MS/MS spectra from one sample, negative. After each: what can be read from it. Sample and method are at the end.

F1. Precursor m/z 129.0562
m=57.0340;h=363 <C3H5O- loss of C3H4O2>,m=59.0133;h=380 <C2H3O2- loss of C4H6O>,m=85.0294;h=344 <C4H5O2- loss of C2H4O>,m=85.0658;h=739 <C5H9O- loss of CO2>,m=111.0456;h=387 <C6H7O2- loss of H2O>,m=129.0561;h=1000 <precursor>
ID: Likely formula C6H10O3 ([M-H]-, ion C6H9O3-). Confidence 0.89.
Candidates for C6H10O3 [M-H]-, with the chance of each: 2-methyl-4-oxopentanoic acid, CC(=O)CC(C)C(=O)O 0.05; 2-(2,3-dimethyloxiran-2-yl)acetic acid, CC1OC1(C)CC(=O)O (in silico) 0.04; 2-hydroxy-2-methylpentanedial, CC(O)(C=O)CCC=O 0.03; 4-hydroxyhex-2-enoic acid, CCC(O)C=CC(=O)O 0.03; something else 0.85

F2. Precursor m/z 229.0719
m=96.9602;h=169,m=96.9697;h=33,m=112.9861;h=31,m=115.0405;h=59 <C5H7O3- loss of C5H6O3>,m=115.9211;h=30,m=116.9290;h=75,m=123.0820;h=53 <C8H11O- loss of C2H2O5>,m=125.0612;h=139,
m=129.0562;h=47 <C6H9O3- loss of C4H4O3>,m=141.0562;h=44 <C7H9O3- loss of C3H4O3>,m=141.0925;h=43 <C8H13O2- loss of C2O4>,m=145.0510;h=37 <C6H9O4- loss of C4H4O2>,m=157.0510;h=51 <C7H9O4- loss of C3H4O2>,m=167.0717;h=112 <C9H11O3- loss of CH2O3>,m=171.0667;h=84 <C8H11O4- loss of C2H2O2>,m=183.0666;h=44 <C9H11O4- loss of CH2O2>,
m=185.0822;h=460 <C9H13O4- loss of CO2>,m=186.0856;h=43,m=187.0615;h=48 <C8H11O5- loss of C2H2O>,m=197.0822;h=50,m=199.0615;h=88 <C9H11O5- loss of CH2O>,m=201.0772;h=155 <C9H13O5- loss of CO>,m=203.0929;h=67,m=213.0772;h=64,
m=215.0102;h=35,m=215.0926;h=145,m=217.0719;h=50,m=229.0719;h=1000 <precursor>
ID: Tentative composition C10H13O6-. Confidence 0.88.

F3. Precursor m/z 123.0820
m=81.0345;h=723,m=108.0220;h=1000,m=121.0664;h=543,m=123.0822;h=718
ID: Tentative composition C8H11O-.

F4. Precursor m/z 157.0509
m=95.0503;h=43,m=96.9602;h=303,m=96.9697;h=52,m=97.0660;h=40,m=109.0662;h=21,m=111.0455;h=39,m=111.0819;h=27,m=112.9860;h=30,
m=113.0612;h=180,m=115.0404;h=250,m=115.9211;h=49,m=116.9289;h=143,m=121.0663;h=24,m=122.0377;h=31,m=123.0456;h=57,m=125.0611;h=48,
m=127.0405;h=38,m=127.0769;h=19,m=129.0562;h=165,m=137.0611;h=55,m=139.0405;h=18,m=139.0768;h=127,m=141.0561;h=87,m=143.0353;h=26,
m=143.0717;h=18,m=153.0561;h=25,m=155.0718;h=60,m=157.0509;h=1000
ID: The ion is C7H9O4-.

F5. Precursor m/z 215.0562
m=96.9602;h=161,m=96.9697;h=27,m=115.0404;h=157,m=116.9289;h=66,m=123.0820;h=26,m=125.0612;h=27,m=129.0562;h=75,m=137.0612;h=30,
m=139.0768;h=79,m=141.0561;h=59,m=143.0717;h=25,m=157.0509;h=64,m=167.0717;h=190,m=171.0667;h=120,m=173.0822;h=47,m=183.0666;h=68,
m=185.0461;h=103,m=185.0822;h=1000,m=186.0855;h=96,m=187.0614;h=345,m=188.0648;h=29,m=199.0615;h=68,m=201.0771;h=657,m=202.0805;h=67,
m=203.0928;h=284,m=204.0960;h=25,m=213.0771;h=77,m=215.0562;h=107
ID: The ion is C9H11O6-. A better scan would help confirm this. Some main peaks are unassigned, so the spectrum may be mixed.

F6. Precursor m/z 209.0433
m=66.0338;h=22,m=97.0659;h=52 <C6H9O- loss of C2HNaO4>,m=99.0452;h=74 <C5H7O2- loss of C3H3NaO3>,m=137.0224;h=115 <C5H6NaO3- loss of C3H4O2>,m=139.0380;h=57 <C5H8NaO3- loss of C3H2O2>,m=149.0223;h=72 <C6H6NaO3- loss of C2H4O2>,m=163.0381;h=593 <C7H8NaO3- loss of CH2O2>,m=164.0410;h=21,
m=165.0536;h=249 <C7H10NaO3- loss of CO2>,m=191.0330;h=1000 <C8H8NaO4- loss of H2O>,m=192.0363;h=71,m=209.0434;h=839 <precursor>
ID: Tentative composition C8H10NaO5-. Another ion of the same compound would help confirm this. Confidence 0.84.

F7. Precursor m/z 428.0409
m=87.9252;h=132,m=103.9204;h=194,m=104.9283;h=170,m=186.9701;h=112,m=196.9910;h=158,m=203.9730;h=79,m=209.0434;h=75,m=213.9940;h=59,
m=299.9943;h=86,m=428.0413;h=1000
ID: Likely inorganic or metal-containing ion. Confidence 0.65.

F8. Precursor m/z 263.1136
m=96.9602;h=112,m=115.0404;h=303 <C5H7O3- loss of C6H12O4>,m=116.9289;h=52,m=125.0612;h=33,m=129.0562;h=201 <C6H9O3- loss of C5H10O4>,m=139.0769;h=36,m=141.0562;h=40 <C7H9O3- loss of C4H10O4>,m=157.0509;h=38,
m=167.0717;h=154 <C9H11O3- loss of C2H8O4>,m=171.0667;h=190 <C8H11O4- loss of C3H8O3>,m=173.0822;h=47 <C8H13O4- loss of C3H6O3>,m=183.0666;h=50 <C9H11O4- loss of C2H8O3>,m=185.0461;h=60 <C8H9O5- loss of C3H10O2>,m=185.0822;h=1000 <C9H13O4- loss of C2H6O3>,m=186.0855;h=96,m=187.0614;h=172 <C8H11O5- loss of C3H8O2>,
m=189.0771;h=44 <C8H13O5- loss of C3H6O2>,m=199.0615;h=52 <C9H11O5- loss of C2H8O2>,m=201.0771;h=293 <C9H13O5- loss of C2H6O2>,m=203.0928;h=197 <C9H15O5- loss of C2H4O2>,m=213.0771;h=49 <C10H13O5- loss of CH6O2>,m=215.0562;h=61 <C9H11O6- loss of C2H8O>,m=215.0926;h=43 <C10H15O5- loss of CH4O2>,m=217.0719;h=61 <C9H13O6- loss of C2H6O>,
m=219.0875;h=33,m=231.0874;h=114 <C10H15O6- loss of CH4O>,m=245.1030;h=51 <C11H17O6- loss of H2O>,m=263.1136;h=37 <precursor>
ID: The ion is C11H19O7-. A better scan would help confirm this. Confidence 0.92.
Candidates for C11H20O7 [M-H]-, with the chance of each: CC1C(O)CC(C)(C(=O)O)OC1C(O)C(O)CO 0.13; something else 0.87

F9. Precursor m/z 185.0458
m=57.0340;h=52 <C3H5O- loss of C5H4O4>,m=59.0133;h=11,m=67.0185;h=22,m=71.0499;h=94 <C4H7O- loss of C4H2O4>,m=73.0292;h=24,m=83.0501;h=43 <C5H7O- loss of C3H2O4>,m=95.0503;h=15,m=97.0296;h=33,
m=97.0660;h=1000 <C6H9O- loss of C2O4>,m=98.0694;h=67,m=99.0453;h=16,m=115.0405;h=697 <C5H7O3- loss of C3H2O2>,m=116.0438;h=42,m=123.0457;h=15,m=123.0819;h=39,m=127.0405;h=51 <C6H7O3- loss of C2H2O2>,
m=141.0560;h=15,m=167.0717;h=51,m=185.0457;h=49 <precursor>
ID: Tentative composition C8H9O5-. May be an in-source fragment. Confidence 0.71.

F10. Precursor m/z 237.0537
m=96.9602;h=29,m=115.0404;h=30,m=116.9289;h=12,m=157.0509;h=16,m=157.0873;h=18,m=171.0666;h=15,m=183.0665;h=12,m=185.0822;h=24,
m=187.0614;h=193 <C8H11O5- loss of CH3Cl>,m=188.0648;h=16,m=199.0616;h=11,m=201.0771;h=1000 <C9H13O5- loss of HCl>,m=202.0804;h=97,m=203.0813;h=10,m=203.0926;h=35,m=213.0770;h=11,
m=217.0718;h=14,m=231.0874;h=18
ID: Likely formula C9H14O5 ([M+Cl]-, ion C9H14ClO5-). Another ion of the same compound would help confirm this. Confidence 0.76.

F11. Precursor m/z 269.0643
m=59.0133;h=21,m=97.0660;h=13,m=139.0768;h=40 <C8H11O2- loss of C2H3NaO5>,m=157.0872;h=41 <C8H13O3- loss of C2HNaO4>,m=201.0773;h=1000 <C9H13O5- loss of CHNaO2>,m=202.0806;h=40,m=269.0644;h=75 <precursor>
ID: Likely formula C9H14O5 ([M-H+HCOONa]-, ion C10H14NaO7-). Another ion of the same compound would help confirm this. Confidence 0.71.

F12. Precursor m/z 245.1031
m=59.0133;h=136 <C2H3O2- loss of C9H14O4>,m=75.0085;h=422 <C2H3O3- loss of C9H14O3>,m=85.0293;h=152 <C4H5O2- loss of C7H12O4>,m=87.0088;h=157 <C3H3O3- loss of C8H14O3>,m=111.0456;h=345 <C6H7O2- loss of C5H10O4>,m=139.0769;h=179 <C8H11O2- loss of C3H6O4>,m=153.0560;h=295 <C8H9O3- loss of C3H8O3>,m=183.0665;h=246 <C9H11O4- loss of C2H6O2>,
m=187.0615;h=1000 <C8H11O5- loss of C3H6O>,m=245.1030;h=256 <precursor>
ID: Tentative composition C11H17O6-. Confidence 0.81.

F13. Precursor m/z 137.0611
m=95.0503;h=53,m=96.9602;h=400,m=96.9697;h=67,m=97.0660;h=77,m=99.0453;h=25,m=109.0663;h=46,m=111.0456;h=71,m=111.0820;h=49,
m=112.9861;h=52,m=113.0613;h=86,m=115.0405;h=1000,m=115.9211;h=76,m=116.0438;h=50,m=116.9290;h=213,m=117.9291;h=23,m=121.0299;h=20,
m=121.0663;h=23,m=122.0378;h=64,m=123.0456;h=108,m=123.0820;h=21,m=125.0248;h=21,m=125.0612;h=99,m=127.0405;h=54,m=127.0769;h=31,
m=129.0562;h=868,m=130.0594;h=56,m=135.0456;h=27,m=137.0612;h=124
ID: Tentative composition C8H9O2-. Some main peaks are unassigned, so the spectrum may be mixed.

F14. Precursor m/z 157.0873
m=57.0340;h=499 <C3H5O- loss of C5H8O2>,m=59.0133;h=882 <C2H3O2- loss of C6H10O>,m=66.0327;h=98,m=69.0343;h=84 <C4H5O- loss of C4H8O2>,m=71.0135;h=153 <C3H3O2- loss of C5H10O>,m=71.0499;h=156 <C4H7O- loss of C4H6O2>,m=72.9927;h=160 <C2HO3- loss of C6H12>,m=83.0502;h=108 <C5H7O- loss of C3H6O2>,
m=85.0294;h=253 <C4H5O2- loss of C4H8O>,m=87.0451;h=119 <C4H7O2- loss of C4H6O>,m=95.0503;h=1000 <C6H7O- loss of C2H6O2>,m=99.0089;h=576 <C4H3O3- loss of C4H10>,m=111.0456;h=128 <C6H7O2- loss of C2H6O>,m=111.0820;h=81 <C7H11O- loss of CH2O2>,m=113.0613;h=247 <C6H9O2- loss of C2H4O>,m=115.0404;h=945 <C5H7O3- loss of C3H6>,
m=129.0562;h=874 <C6H9O3- loss of C2H4>,m=139.0403;h=239,m=157.0872;h=394 <precursor>
ID: Tentative composition C8H13O3-. Confidence 0.90.

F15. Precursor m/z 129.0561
m=85.0293;h=22,m=95.0503;h=10,m=96.9602;h=185,m=96.9697;h=26,m=97.0660;h=23,m=109.0662;h=14,m=111.0455;h=32,m=111.0819;h=11,
m=112.9860;h=11,m=113.0612;h=18,m=115.0404;h=1000 <C5H7O3- loss of CH2>,m=115.9211;h=28,m=116.0438;h=51,m=116.9289;h=84,m=121.0663;h=10,m=122.0377;h=18,
m=123.0456;h=29,m=123.0819;h=17,m=125.0611;h=31,m=127.0404;h=15,m=129.0561;h=772 <precursor>
ID: Tentative composition C6H9O3-. Confidence 0.88.

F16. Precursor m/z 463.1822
m=96.9602;h=135,m=115.0405;h=90 <C5H7O3->,m=116.9289;h=62,m=125.0612;h=31,m=127.0405;h=49 <C6H7O3->,m=139.0769;h=123 <C8H11O2->,m=141.0562;h=33,m=143.0717;h=28,
m=157.0509;h=76 <C7H9O4->,m=159.0666;h=33,m=167.0717;h=34,m=171.0667;h=69 <C8H11O4->,m=183.0666;h=216 <C9H11O4->,m=185.0822;h=84 <C9H13O4->,m=187.0615;h=62 <C8H11O5->,m=199.0616;h=64 <C9H11O5->,
m=201.0772;h=1000 <C9H13O5->,m=202.0805;h=98,m=203.0928;h=133 <C9H15O5->,m=213.0772;h=76 <C10H13O5->,m=215.0102;h=32,m=215.0926;h=48 <C10H15O5->,m=217.0719;h=52 <C9H13O6->,m=229.0719;h=180 <C10H13O6->,
m=231.0875;h=232 <C10H15O6->,m=267.0642;h=30,m=299.0749;h=41,m=463.1823;h=31 <precursor>
ID: Tentative composition C20H31O12-. Confidence 0.57.

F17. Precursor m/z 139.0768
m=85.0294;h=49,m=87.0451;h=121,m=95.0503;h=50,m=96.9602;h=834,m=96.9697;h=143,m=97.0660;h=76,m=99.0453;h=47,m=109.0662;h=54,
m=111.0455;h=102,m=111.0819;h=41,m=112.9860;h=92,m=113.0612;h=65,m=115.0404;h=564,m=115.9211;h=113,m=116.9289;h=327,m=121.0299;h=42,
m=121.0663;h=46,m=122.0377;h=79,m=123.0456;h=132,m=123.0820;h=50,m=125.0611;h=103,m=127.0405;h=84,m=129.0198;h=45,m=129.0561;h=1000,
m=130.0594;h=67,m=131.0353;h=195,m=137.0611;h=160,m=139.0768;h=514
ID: Likely formula C8H12O2 ([M-H]-, ion C8H11O2-). Some main peaks are unassigned, so the spectrum may be mixed.

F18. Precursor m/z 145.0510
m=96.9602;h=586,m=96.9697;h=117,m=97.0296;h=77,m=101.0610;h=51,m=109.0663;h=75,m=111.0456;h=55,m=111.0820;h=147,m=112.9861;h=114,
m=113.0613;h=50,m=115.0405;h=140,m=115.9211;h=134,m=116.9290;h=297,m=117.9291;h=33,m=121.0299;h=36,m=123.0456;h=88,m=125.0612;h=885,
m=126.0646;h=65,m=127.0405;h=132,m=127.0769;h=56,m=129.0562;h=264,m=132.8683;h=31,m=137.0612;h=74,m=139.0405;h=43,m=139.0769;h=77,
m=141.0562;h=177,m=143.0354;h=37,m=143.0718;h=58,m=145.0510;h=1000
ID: Tentative composition C6H9O4-. Some main peaks are unassigned, so the spectrum may be mixed.

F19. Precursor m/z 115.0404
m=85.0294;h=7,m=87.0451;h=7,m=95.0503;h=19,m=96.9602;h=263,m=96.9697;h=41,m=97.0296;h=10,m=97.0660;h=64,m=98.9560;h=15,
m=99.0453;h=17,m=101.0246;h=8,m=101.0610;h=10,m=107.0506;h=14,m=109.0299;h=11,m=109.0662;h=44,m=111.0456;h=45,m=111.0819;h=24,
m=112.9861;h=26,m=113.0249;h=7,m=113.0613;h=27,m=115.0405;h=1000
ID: Tentative composition C5H7O3-.
